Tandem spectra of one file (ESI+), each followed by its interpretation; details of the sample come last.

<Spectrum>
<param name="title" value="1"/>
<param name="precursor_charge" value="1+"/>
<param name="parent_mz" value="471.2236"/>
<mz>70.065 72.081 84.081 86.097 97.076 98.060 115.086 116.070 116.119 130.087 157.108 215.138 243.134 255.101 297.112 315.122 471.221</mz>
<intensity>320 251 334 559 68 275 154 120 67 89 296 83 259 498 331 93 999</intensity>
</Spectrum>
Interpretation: By mass alone: 157.108 C6H13N4O+, 130.087 C6H12NO2+, 116.119 C5H14N3+, 116.070 C5H10NO2+, 115.086 C5H11N2O+, 98.060 C5H8NO+, 97.076 C5H9N2+, 86.097 C5H12N+, 84.081 C5H10N+, 72.081 C4H10N+, 70.065 C4H8N+. Possible markers: 86.097 (leucine or isoleucine immonium), 84.081 (lysine or pipecolate immonium), 70.065 (proline immonium). Candidate ion formulas, none certain: C24H31N4O6+ 0.24. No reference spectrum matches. tR 3.0 min.

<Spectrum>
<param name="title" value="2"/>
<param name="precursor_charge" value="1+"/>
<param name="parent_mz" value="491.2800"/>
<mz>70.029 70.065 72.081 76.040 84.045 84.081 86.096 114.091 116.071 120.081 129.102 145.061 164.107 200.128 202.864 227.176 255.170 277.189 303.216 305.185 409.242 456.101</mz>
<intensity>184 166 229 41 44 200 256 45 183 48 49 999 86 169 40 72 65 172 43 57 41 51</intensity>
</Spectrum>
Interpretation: By mass alone: 164.107 C10H14NO+, 145.061 C5H9N2O3+, 116.071 C5H10NO2+, 86.096 C5H12N+, 84.081 C5H10N+, 72.081 C4H10N+, 70.065 C4H8N+, 70.029 C3H4NO+. Possible markers: 86.096 (leucine or isoleucine immonium), 84.081 (lysine or pipecolate immonium), 70.065 (proline immonium). Formula: undetermined. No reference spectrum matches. tR 3.0 min.

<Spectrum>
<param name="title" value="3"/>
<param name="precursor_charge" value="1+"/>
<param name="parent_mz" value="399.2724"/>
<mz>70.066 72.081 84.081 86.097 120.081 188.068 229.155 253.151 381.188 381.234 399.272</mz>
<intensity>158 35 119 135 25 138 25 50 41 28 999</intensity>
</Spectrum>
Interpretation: By mass alone: 120.081 C8H10N+, 86.097 C5H12N+, 84.081 C5H10N+, 72.081 C4H10N+, 70.066 C4H8N+. Possible markers: 120.081 (phenylalanine immonium), 86.097 (leucine or isoleucine immonium), 84.081 (lysine or pipecolate immonium). Formula: undetermined. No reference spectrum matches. tR 3.0 min.

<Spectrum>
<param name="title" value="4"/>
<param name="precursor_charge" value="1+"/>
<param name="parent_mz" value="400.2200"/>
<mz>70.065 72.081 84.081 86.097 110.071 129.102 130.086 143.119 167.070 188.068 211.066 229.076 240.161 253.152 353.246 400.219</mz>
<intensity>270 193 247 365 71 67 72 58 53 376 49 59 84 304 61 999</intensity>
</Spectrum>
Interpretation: Likely formula C20H31N3O4 ([M+Na]+, ion C20H31N3NaO4+). (p = 0.80). tR 3.1 min.
Chance of each structure for C20H31N3O4 [M+Na]+: 0.06 Val-Ile-Phe, CCC(C)C(NC(=O)C(N)C(C)C)C(=O)NC(Cc1ccccc1)C(=O)O; 0.04 Leu-Val-Phe, CC(C)CC(N)C(=O)NC(C(=O)NC(Cc1ccccc1)C(=O)O)C(C)C; 0.90 something else
Peak formulas, by exact mass: 70.065 C4H8N+; 72.081 C4H10N+; 84.081 C5H10N+; 86.097 C5H12N+; 110.071 C5H8N3+; 129.102 C6H13N2O+; 130.086 C6H12NO2+; 143.119 C7H15N2O+; 167.070 C9H11O3+; 188.068 C9H11NNaO2+; 240.161 C13H22NO3+; 253.152 C11H22N2NaO3+; 400.219 C20H31N3NaO4+ (precursor)

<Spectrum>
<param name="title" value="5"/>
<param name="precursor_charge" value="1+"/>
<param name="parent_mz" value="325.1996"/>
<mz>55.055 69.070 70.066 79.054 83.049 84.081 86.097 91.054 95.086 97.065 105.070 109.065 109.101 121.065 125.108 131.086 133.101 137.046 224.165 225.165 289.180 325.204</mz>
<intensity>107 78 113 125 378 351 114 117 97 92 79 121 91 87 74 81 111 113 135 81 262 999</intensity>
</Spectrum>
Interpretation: Losses from the precursor: 2 H2O to 289.180. By mass alone: 133.101 C10H13+, 131.086 C10H11+, 125.108 C7H13N2+, 121.065 C8H9O+, 109.101 C8H13+, 109.065 C7H9O+, 105.070 C8H9+, 97.065 C6H9O+, 95.086 C7H11+, 91.054 C7H7+, 86.097 C5H12N+, 84.081 C5H10N+, 83.049 C5H7O+, 79.054 C6H7+, 70.066 C4H8N+, 69.070 C5H9+, 55.055 C4H7+. Possible markers: 91.054 (benzyl or tropylium), 86.097 (leucine or isoleucine immonium), 84.081 (lysine or pipecolate immonium). Formula: undetermined. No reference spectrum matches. tR 3.0 min.

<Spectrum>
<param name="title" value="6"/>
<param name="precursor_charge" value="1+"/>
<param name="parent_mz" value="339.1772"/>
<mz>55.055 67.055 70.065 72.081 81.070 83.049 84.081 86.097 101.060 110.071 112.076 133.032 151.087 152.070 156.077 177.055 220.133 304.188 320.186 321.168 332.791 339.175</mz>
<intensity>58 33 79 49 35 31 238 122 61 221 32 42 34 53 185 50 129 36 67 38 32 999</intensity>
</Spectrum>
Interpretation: Candidate ion formulas, none certain: C14H23N6O4+ 0.75. If right, neutral C14H22N6O4, [M+H]+. Under C14H23N6O4+: assigned ions: 321.168 C14H21N6O3+, 177.055 C10H9O3+, 156.077 C6H10N3O2+, 152.070 C8H10NO2+, 151.087 C8H11N2O+, 110.071 C5H8N3+, 101.060 C5H9O2+, 86.097 C5H12N+, 84.081 C5H10N+, 83.049 C5H7O+, 81.070 C6H9+, 72.081 C4H10N+, 70.065 C4H8N+, 67.055 C5H7+, 55.055 C4H7+. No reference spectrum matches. tR 3.0 min.

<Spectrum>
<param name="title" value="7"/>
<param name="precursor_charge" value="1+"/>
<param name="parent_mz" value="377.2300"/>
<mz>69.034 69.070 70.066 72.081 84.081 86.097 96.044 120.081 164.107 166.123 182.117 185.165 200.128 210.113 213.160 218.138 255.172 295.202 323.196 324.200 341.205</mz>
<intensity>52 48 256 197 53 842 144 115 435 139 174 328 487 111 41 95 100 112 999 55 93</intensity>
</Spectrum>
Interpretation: Likely formula C17H32N2O7 ([M+H]+, ion C17H33N2O7+). (p = 0.88). tR 3.1 min.
Peak formulas, by exact mass: 69.034 C4H5O+; 69.070 C5H9+; 70.066 C4H8N+; 72.081 C4H10N+; 84.081 C5H10N+; 86.097 C5H12N+; 96.044 C5H6NO+; 120.081 C8H10N+; 164.107 C10H14NO+; 166.123 C10H16NO+; 182.117 C10H16NO2+; 185.165 C10H21N2O+; 200.128 C10H18NO3+; 213.160 C11H21N2O2+; 218.138 C10H20NO4+; 255.172 C13H23N2O3+; 295.202 C16H27N2O3+; 323.196 C17H27N2O4+

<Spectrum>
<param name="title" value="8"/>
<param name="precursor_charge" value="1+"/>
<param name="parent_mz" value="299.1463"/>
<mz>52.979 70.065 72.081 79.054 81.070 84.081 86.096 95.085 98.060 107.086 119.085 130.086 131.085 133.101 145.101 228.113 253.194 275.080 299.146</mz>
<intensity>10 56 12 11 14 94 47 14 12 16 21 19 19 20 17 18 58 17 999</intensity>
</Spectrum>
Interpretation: By mass alone: 145.101 C11H13+, 133.101 C10H13+, 131.085 C10H11+, 130.086 C6H12NO2+, 119.085 C9H11+, 107.086 C8H11+, 95.085 C7H11+, 86.096 C5H12N+, 84.081 C5H10N+, 81.070 C6H9+, 79.054 C6H7+, 72.081 C4H10N+, 70.065 C4H8N+. Possible markers: 86.096 (leucine or isoleucine immonium), 84.081 (lysine or pipecolate immonium), 70.065 (proline immonium). Formula: undetermined. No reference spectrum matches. tR 3.0 min.

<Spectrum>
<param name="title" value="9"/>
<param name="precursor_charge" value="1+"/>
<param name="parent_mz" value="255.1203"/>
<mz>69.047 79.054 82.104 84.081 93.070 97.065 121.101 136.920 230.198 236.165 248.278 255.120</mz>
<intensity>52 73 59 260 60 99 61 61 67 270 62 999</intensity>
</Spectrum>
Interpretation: By mass alone: 97.065 C6H9O+, 93.070 C7H9+, 84.081 C5H10N+, 79.054 C6H7+. Possible markers: 84.081 (lysine or pipecolate immonium). Formula: undetermined. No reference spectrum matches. tR 3.0 min.

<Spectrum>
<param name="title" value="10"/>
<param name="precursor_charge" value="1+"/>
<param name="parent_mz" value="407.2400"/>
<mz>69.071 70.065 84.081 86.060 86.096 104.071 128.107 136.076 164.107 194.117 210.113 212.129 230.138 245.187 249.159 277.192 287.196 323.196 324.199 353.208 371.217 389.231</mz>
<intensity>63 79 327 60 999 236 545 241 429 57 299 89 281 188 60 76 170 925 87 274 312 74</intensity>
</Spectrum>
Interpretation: Tentative composition C18H35N2O8+. (p = 0.54). tR 3.0 min.
Peak formulas, by exact mass: 69.071 C5H9+; 70.065 C4H8N+; 84.081 C5H10N+; 86.060 C4H8NO+; 86.096 C5H12N+; 104.071 C4H10NO2+; 128.107 C7H14NO+; 136.076 C8H10NO+; 164.107 C10H14NO+; 194.117 C11H16NO2+; 210.113 C11H16NO3+; 212.129 C11H18NO3+; 230.138 C11H20NO4+; 245.187 C12H25N2O3+; 277.192 C16H25N2O2+; 287.196 C14H27N2O4+; 323.196 C17H27N2O4+; 353.208 C18H29N2O5+; 371.217 C18H31N2O6+

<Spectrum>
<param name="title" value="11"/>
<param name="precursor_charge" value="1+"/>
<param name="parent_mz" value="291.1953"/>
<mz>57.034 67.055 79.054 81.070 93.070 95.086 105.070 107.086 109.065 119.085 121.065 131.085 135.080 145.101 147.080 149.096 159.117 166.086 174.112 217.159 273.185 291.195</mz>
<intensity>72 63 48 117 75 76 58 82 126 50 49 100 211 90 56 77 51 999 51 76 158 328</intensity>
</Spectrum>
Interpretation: Ion formula C18H27O3+; adduct and structure open. tR 3.0 min.

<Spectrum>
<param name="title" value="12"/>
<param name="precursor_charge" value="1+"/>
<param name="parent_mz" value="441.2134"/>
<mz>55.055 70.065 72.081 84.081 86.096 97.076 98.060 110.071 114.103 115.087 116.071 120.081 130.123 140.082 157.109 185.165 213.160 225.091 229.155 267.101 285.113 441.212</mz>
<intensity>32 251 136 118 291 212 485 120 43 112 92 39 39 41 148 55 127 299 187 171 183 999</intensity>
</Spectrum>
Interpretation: Likely formula C23H28N4O5 ([M+H]+, ion C23H29N4O5+). (p = 0.75). tR 3.1 min.
Chance of each structure for C23H28N4O5 [M+H]+: 0.13 N=C(N)NCCCCNC(=O)C1c2cc(CCC(=O)O)ccc2OC1c1ccc(O)cc1 (in silico); 0.03 N=C(N)NCCCCNC(=O)C1C(c2ccc(O)cc2)C(C(=O)O)C1c1ccc(O)cc1 (in silico); 0.84 something else
Peak formulas, by exact mass: 55.055 C4H7+; 70.065 C4H8N+; 72.081 C4H10N+; 84.081 C5H10N+; 86.096 C5H12N+; 97.076 C5H9N2+; 98.060 C5H8NO+; 110.071 C5H8N3+; 114.103 C5H12N3+; 115.087 C5H11N2O+; 116.071 C5H10NO2+; 120.081 C8H10N+; 130.123 C7H16NO+; 140.082 C6H10N3O+; 157.109 C6H13N4O+; 185.165 C10H21N2O+; 213.160 C11H21N2O2+; 225.091 C15H13O2+; 229.155 C11H21N2O3+; 267.101 C17H15O3+; 285.113 C17H17O4+; 441.212 C23H29N4O5+ (precursor)

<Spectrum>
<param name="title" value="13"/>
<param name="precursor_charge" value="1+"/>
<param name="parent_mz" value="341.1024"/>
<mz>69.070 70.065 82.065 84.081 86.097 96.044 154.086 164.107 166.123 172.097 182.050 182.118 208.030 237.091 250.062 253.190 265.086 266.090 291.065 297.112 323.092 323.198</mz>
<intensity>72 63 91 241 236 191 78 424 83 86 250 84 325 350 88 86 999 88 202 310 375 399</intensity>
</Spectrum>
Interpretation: Losses from the precursor: H2O to 323.092, CO2 to 297.112. By mass alone: 172.097 C8H14NO3+, 166.123 C10H16NO+, 164.107 C10H14NO+, 154.086 C8H12NO2+, 96.044 C5H6NO+, 86.097 C5H12N+, 84.081 C5H10N+, 82.065 C5H8N+, 70.065 C4H8N+, 69.070 C5H9+. Possible markers: 86.097 (leucine or isoleucine immonium), 84.081 (lysine or pipecolate immonium). Formula: undetermined. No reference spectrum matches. tR 3.1 min.

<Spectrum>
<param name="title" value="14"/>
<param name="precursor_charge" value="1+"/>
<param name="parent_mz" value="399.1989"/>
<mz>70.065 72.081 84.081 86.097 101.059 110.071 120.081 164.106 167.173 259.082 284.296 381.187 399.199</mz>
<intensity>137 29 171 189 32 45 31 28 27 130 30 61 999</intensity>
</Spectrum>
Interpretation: Losses from the precursor: H2O to 381.187. By mass alone: 120.081 C8H10N+, 110.071 C5H8N3+, 86.097 C5H12N+, 84.081 C5H10N+, 72.081 C4H10N+, 70.065 C4H8N+. Possible markers: 120.081 (phenylalanine immonium), 110.071 (histidine immonium), 86.097 (leucine or isoleucine immonium). Candidate ion formulas, none certain: C16H27N6O6+ 0.34. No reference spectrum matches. tR 3.0 min.

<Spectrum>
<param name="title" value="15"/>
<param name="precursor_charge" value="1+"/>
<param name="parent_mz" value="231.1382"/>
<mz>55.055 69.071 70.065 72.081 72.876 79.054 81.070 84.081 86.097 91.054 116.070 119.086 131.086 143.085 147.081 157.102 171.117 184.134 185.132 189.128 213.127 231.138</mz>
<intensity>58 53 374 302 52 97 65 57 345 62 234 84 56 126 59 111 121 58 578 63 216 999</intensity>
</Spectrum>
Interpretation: Losses from the precursor: H2O to 213.127, C2H2O to 189.128, CH2O2 to 185.132, C2H4O2 to 171.117. By mass alone: 171.117 C13H15+, 157.102 C12H13+, 143.085 C11H11+, 131.086 C10H11+, 119.086 C9H11+, 91.054 C7H7+, 86.097 C5H12N+, 84.081 C5H10N+, 81.070 C6H9+, 79.054 C6H7+, 72.081 C4H10N+, 70.065 C4H8N+, 69.071 C5H9+, 55.055 C4H7+. Possible markers: 86.097 (leucine or isoleucine immonium), 70.065 (proline immonium). Formula: undetermined. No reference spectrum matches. tR 3.0 min.

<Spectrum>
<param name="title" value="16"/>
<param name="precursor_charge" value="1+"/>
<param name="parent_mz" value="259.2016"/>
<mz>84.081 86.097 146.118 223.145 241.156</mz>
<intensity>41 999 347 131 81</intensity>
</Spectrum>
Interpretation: Tentatively Leu-leu-ome, COC(=O)C(CC(C)C)NC(=O)C(N)CC(C)C or a related isomer (C13H26N2O3, [M+H]+). Class: Carboxylic acids and derivatives. (p = 0.51). tR 3.1 min.
Chance of each structure for C13H26N2O3 [M+H]+: 0.51 Leu-leu-ome, COC(=O)C(CC(C)C)NC(=O)C(N)CC(C)C; 0.49 something else
Peak formulas, by exact mass: 84.081 C5H10N+; 86.097 C5H12N+; 146.118 C7H16NO2+

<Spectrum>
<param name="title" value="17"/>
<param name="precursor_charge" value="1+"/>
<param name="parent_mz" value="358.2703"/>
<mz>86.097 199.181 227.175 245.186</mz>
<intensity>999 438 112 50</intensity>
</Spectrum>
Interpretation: Likely formula C18H35N3O4 ([M+H]+, ion C18H36N3O4+). (p = 0.99). tR 3.1 min.
Chance of each structure for C18H35N3O4 [M+H]+: 0.15 Leu-leu-leu, CC(C)CC(N)C(=O)NC(CC(C)C)C(=O)NC(CC(C)C)C(=O)O; 0.04 Ile-Ile-Ile, CCC(C)C(N)C(=O)NC(C(=O)NC(C(=O)O)C(C)CC)C(C)CC; 0.81 something else
Peak formulas, by exact mass: 86.097 C5H12N+; 199.181 C11H23N2O+; 227.175 C12H23N2O2+; 245.186 C12H25N2O3+

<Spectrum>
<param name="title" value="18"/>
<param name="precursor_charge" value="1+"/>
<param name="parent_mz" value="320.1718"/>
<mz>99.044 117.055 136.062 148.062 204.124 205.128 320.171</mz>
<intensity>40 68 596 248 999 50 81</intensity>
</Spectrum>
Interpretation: Likely formula C15H21N5O3 ([M+H]+, ion C15H22N5O3+). (p = 0.99). tR 3.0 min.
Chance of each structure for C15H21N5O3 [M+H]+: 0.30 CC(C)=CCNc1ncnc2c1ncn2C1CC(O)C(CO)O1; 0.04 5  -Deoxy-deoxyzeatin riboside, CC(C)=CCNc1ncnc2c1ncn2C1OC(C)C(O)C1O; 0.66 something else
Peak formulas, by exact mass: 99.044 C5H7O2+; 117.055 C5H9O3+; 136.062 C5H6N5+; 148.062 C6H6N5+; 204.124 C10H14N5+; 320.171 C15H22N5O3+ (precursor)

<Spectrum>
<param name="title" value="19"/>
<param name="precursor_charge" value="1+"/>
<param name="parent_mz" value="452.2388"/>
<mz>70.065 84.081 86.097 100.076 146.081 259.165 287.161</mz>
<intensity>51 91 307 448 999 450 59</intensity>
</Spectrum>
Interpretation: Likely formula C22H33N3O7 ([M+H]+, ion C22H34N3O7+). Class: Carboxylic acids and derivatives. (p = 0.90). tR 3.0 min.
Peak formulas, by exact mass: 70.065 C4H8N+; 84.081 C5H10N+; 86.097 C5H12N+; 100.076 C5H10NO+; 146.081 C6H12NO3+; 259.165 C12H23N2O4+; 287.161 C13H23N2O5+

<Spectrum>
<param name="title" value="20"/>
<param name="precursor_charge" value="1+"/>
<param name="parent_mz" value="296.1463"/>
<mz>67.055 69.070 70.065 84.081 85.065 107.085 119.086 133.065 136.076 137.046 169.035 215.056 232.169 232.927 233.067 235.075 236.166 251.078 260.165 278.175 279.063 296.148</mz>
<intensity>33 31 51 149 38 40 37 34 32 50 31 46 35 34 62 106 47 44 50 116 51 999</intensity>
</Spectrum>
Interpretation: Tentative composition C19H22NS+. A better scan would help confirm this. tR 3.0 min.

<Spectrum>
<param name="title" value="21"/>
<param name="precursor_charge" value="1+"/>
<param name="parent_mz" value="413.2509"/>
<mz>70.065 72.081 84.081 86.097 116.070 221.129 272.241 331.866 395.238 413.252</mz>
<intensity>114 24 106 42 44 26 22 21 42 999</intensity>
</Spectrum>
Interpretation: By mass alone: 116.070 C5H10NO2+, 86.097 C5H12N+, 84.081 C5H10N+, 72.081 C4H10N+, 70.065 C4H8N+. Possible markers: 86.097 (leucine or isoleucine immonium), 84.081 (lysine or pipecolate immonium), 70.065 (proline immonium). Formula: undetermined. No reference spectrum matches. tR 3.0 min.

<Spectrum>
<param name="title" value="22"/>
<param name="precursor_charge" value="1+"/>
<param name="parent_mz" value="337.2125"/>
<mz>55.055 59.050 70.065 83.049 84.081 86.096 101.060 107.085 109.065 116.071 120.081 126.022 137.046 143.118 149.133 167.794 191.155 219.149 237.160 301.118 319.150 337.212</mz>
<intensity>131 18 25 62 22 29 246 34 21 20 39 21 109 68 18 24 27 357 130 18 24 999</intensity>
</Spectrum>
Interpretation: Tentative composition C18H29N2O4+. A better scan would help confirm this. (p = 0.72). tR 3.0 min.
Peak formulas, by exact mass: 55.055 C4H7+; 59.050 C3H7O+; 70.065 C4H8N+; 83.049 C5H7O+; 84.081 C5H10N+; 86.096 C5H12N+; 101.060 C5H9O2+; 107.085 C8H11+; 109.065 C7H9O+; 116.071 C5H10NO2+; 120.081 C8H10N+; 143.118 C7H15N2O+; 149.133 C11H17+; 191.155 C12H19N2+; 219.149 C13H19N2O+; 237.160 C13H21N2O2+; 337.212 C18H29N2O4+ (precursor)

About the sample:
Source: Mus musculus
Mass spectrometer: Q Exactive
Study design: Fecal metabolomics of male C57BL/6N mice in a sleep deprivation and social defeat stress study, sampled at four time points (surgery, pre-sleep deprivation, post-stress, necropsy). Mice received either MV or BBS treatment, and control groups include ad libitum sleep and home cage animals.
This injection: sleep: sleep deprivation; method: C18 reverse phase, positive mode, Q Exactive; time: pre sleep deprivation; treatment: MV; extract: methanol-water (1:1); latitude and longitude as deposited: 42.06 N, 87.67 W; material: stool; strain: C57BL/6N
Study: ONR Primary - Stool
